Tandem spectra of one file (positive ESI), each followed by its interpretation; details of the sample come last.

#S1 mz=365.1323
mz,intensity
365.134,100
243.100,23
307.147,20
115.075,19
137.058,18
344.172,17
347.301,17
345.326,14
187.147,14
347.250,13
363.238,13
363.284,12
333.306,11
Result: Best ion formula, uncertain: C20H22NaO5+. This ion alone may not settle the call. Retention time: 9.8 min.

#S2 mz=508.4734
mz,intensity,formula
254.248,100,C16H32NO+
272.257,34,C16H34NO2+
226.225,25,
280.270,20,
101.061,16,
255.255,16,
166.094,16,
244.232,15,
282.292,15,
508.476,14,precursor
248.152,13,
271.275,12,
207.144,12,
447.418,11,C30H55O2+ (loss of C2H7NO)
244.184,11,
123.120,11,
82.986,10,
283.277,10,
Result: Best ion formula, uncertain: C32H62NO3+. A better scan would help confirm this. Retention time: 9.8 min.

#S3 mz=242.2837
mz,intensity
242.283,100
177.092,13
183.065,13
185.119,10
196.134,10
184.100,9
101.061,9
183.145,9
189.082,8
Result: Best ion formula, uncertain: C16H36N+. Retention time: 9.8 min.

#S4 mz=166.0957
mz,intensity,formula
166.097,100,precursor
124.086,27,C6H10N3+ (loss of C2H2O)
126.065,13,C5H8N3O+ (loss of C3H4)
Result: Best ion formula, uncertain: C8H12N3O+. A better scan would help confirm this. Retention time: 9.8 min.

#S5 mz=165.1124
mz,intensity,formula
165.113,100,precursor
124.086,18,C6H10N3+ (loss of C2H3N)
120.078,3,
Result: Best ion formula, uncertain: C8H13N4+. Retention time: 9.9 min.

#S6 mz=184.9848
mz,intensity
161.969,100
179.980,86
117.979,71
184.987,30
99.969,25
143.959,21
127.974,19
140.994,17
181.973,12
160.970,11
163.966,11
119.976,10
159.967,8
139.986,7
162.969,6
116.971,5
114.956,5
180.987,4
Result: Likely inorganic or metal-containing ion. Retention time: 10.0 min.

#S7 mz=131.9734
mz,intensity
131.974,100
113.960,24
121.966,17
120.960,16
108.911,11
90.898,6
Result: Likely inorganic or metal-containing ion. Retention time: 10.0 min.

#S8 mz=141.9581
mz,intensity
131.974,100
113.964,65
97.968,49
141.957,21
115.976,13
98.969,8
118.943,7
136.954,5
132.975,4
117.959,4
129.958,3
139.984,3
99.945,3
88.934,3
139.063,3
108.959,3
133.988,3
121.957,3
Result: Likely inorganic or metal-containing ion. Retention time: 10.0 min.

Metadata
Organism or sample type: Homo sapiens
MS platform: maXis
Preparation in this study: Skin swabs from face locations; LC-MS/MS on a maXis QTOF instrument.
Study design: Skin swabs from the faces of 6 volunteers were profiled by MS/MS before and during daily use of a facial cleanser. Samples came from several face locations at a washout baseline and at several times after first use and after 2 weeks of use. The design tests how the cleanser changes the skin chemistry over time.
Sample: material: facial skin swab; treatment: Colgate facial cleanser; time: day 1, 0 hours after first use
Title: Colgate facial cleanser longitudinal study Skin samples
Tags: Facial cleanser, skin, temporal
Repository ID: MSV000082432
